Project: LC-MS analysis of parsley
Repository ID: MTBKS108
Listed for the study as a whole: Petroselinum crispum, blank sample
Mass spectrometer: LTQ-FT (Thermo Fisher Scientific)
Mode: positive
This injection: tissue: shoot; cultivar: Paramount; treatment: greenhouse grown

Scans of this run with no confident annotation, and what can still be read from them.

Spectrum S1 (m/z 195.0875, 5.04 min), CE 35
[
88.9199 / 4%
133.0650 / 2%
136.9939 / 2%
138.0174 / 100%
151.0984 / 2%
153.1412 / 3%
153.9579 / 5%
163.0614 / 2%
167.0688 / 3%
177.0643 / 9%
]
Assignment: Ranked ion formulas (unconfirmed): C8H11N4O2+ 0.55. The first would be C8H10N4O2 as [M+H]+. The spectrum may be mixed.

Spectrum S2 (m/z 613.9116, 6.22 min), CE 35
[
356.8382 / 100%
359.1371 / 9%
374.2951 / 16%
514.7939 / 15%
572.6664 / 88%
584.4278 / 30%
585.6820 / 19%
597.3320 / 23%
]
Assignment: Reads as inorganic or metal-containing ion. Confidence 0.65.

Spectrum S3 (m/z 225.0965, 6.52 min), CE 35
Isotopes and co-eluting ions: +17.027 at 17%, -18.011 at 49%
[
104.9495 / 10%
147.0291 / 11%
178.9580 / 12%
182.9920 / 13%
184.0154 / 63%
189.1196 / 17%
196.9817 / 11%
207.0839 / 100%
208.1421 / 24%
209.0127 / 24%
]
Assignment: Precursor loses HCl to 189.1196.

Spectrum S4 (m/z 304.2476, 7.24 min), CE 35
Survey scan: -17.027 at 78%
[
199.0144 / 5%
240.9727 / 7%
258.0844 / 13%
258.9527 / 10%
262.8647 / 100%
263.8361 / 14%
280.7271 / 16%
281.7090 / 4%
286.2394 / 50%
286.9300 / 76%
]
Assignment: Tentative composition C16H34NO4+. This ion alone may not settle the call. Some main peaks are unassigned, so the spectrum may be mixed.

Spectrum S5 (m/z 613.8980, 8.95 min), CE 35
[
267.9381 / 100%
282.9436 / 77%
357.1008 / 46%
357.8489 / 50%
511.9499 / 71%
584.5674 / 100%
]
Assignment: Reads as inorganic or metal-containing ion. Confidence 0.65. The spectrum may be mixed.

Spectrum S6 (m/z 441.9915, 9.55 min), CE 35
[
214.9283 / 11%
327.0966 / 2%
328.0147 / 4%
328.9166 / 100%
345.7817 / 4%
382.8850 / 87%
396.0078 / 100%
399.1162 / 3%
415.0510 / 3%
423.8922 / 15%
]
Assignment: Reads as inorganic or metal-containing ion. Confidence 0.65. The spectrum may be mixed.

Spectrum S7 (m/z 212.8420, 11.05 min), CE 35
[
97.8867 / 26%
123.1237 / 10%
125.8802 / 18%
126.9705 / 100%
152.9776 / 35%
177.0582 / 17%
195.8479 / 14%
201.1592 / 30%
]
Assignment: Reads as inorganic or metal-containing ion. Confidence 0.65.

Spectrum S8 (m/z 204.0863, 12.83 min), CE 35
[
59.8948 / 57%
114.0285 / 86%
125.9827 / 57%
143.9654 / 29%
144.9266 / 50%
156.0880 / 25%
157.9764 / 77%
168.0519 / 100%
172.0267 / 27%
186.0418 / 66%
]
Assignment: Not annotated.

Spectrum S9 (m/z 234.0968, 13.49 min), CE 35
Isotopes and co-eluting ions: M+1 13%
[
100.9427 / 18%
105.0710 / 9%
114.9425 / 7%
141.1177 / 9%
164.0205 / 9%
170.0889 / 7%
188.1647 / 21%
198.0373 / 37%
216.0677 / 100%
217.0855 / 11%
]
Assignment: Tentative composition C9H16NO6+. This ion alone may not settle the call. Some main peaks are unassigned, so the spectrum may be mixed.

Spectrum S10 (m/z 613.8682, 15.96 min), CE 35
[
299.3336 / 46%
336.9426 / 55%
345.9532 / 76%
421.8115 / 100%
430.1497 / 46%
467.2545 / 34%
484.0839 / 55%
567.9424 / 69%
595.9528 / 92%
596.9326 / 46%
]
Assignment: Reads as inorganic or metal-containing ion. Confidence 0.65. The spectrum may be mixed.

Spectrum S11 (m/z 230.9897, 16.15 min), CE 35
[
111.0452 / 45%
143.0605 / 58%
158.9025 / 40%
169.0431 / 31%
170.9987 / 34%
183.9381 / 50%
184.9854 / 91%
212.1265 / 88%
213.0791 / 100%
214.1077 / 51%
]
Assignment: Precursor loses CH2O2 to 184.9854.

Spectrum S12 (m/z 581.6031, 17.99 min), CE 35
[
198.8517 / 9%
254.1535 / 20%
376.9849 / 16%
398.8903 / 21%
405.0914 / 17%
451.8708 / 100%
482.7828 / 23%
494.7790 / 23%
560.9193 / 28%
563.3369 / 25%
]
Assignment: Reads as inorganic or metal-containing ion. Confidence 0.65. The spectrum may be mixed.

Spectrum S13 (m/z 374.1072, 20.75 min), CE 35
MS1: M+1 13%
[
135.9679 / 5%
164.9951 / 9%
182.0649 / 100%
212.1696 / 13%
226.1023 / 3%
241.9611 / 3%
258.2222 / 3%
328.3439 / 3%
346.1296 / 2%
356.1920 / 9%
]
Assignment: No confident match or formula.

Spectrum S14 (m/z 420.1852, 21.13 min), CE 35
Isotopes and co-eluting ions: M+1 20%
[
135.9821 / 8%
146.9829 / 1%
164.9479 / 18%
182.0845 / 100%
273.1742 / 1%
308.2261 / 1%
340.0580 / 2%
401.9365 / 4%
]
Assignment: Ranked ion formulas (unconfirmed): C21H28FN3O3P+ 0.74. The first would be C21H27FN3O3P as [M+H]+.

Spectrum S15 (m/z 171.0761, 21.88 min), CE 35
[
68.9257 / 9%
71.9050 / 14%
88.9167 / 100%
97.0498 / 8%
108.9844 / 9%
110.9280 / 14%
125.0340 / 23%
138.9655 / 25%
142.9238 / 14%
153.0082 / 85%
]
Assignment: Precursor loses C2H6O to 125.0340.

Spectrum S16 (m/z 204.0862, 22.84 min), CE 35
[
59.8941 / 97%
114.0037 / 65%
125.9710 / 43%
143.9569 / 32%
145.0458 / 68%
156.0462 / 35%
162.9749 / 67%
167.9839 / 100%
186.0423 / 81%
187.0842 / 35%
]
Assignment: Tentative composition C8H14NO5+. This ion alone may not settle the call. Some main peaks are unassigned, so the spectrum may be mixed.

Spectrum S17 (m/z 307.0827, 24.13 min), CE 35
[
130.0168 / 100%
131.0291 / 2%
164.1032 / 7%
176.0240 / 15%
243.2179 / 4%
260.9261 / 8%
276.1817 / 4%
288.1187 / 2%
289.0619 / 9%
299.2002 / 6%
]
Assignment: Ranked ion formulas (unconfirmed): C16H11N4O3+ 0.09.

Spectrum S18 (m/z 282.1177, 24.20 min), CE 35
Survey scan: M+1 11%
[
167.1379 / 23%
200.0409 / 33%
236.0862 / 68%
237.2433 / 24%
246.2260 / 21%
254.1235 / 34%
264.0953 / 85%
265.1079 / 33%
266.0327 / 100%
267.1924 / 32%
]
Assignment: Precursor loses CO to 254.1235.

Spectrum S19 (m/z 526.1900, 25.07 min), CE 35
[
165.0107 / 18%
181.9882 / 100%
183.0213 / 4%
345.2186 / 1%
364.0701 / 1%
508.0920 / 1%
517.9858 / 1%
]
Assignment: No confident match or formula. The spectrum may be mixed.

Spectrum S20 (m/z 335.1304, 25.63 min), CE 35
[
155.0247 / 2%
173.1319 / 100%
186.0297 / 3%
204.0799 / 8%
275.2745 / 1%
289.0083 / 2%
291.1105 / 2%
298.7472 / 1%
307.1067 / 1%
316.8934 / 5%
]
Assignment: No confident match or formula. The spectrum may be mixed.

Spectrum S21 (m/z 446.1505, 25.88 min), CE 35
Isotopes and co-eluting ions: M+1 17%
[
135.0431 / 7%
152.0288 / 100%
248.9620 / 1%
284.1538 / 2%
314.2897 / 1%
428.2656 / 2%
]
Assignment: Ranked ion formulas (unconfirmed): C18H29N3O6PS+ 0.20; C23H25N3NaO3S+ 0.12.

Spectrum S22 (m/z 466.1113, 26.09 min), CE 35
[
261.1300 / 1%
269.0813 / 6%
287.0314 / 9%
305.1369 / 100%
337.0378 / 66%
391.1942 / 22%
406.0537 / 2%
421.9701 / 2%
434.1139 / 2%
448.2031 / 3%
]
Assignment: Ranked ion formulas (unconfirmed): C23H25NNaO4S2+ 0.12.

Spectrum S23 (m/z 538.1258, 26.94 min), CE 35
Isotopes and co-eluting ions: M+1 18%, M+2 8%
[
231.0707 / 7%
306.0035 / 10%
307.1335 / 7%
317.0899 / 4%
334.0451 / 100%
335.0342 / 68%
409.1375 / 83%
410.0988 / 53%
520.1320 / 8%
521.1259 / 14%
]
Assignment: Ranked ion formulas (unconfirmed): C27H25NO9P+ 0.27.

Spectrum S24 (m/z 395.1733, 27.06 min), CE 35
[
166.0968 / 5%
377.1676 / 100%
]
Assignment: Tentative composition C16H28NO10+. What was isolated is the M+1 isotope of that ion. Confidence 0.58. The spectrum may be mixed.

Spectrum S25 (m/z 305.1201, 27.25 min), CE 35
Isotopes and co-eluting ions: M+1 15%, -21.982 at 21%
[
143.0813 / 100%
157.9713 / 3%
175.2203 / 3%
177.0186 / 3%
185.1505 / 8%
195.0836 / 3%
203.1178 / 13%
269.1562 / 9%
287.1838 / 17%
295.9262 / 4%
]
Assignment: No confident match or formula.

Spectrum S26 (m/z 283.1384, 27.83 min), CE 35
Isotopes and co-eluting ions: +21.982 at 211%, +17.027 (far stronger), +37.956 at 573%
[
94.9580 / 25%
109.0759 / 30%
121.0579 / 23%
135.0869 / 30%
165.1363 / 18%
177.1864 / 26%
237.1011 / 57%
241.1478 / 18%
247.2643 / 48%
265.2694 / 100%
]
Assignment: Not annotated.

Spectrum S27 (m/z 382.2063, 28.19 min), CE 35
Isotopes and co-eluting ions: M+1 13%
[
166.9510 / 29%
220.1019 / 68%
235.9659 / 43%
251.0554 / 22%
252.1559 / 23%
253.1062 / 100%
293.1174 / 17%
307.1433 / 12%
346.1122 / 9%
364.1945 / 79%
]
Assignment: No annotation.

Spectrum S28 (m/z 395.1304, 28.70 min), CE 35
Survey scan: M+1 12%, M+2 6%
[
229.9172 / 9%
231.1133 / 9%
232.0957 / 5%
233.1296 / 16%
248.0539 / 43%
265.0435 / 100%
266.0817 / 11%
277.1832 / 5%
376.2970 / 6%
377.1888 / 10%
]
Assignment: No confident match or formula.

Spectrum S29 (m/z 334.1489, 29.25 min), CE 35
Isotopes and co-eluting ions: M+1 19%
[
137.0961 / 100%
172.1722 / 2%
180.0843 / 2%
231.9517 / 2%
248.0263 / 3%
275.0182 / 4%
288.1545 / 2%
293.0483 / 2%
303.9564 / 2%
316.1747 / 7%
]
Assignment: Ranked ion formulas (unconfirmed): C14H24NO8+ 0.10.

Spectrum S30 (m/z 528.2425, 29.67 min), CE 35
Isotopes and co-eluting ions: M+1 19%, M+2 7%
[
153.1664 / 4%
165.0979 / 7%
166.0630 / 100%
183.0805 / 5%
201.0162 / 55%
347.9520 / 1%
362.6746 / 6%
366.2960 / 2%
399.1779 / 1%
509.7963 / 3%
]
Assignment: Unknown.

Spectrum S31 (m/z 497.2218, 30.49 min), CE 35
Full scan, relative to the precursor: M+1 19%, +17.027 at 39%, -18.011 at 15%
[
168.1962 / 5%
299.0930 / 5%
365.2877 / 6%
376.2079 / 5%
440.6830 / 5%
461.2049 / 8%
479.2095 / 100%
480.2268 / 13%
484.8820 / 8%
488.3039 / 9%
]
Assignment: Ranked ion formulas (unconfirmed): C26H33N4O4S+ 0.11.

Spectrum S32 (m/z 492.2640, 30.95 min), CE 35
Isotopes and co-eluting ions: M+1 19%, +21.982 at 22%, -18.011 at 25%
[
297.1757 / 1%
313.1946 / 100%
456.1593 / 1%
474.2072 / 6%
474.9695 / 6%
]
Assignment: Ranked ion formulas (unconfirmed): C32H34N3O2+ 0.22.

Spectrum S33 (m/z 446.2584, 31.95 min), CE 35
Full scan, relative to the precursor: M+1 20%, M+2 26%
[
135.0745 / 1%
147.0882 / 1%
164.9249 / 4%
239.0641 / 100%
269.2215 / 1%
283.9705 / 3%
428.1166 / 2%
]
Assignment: Unassigned.

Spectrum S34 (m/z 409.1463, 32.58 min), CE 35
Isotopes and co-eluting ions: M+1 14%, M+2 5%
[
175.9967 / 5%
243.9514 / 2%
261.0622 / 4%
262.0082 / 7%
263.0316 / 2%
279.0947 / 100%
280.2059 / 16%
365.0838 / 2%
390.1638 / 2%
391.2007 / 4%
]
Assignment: No confident match or formula.
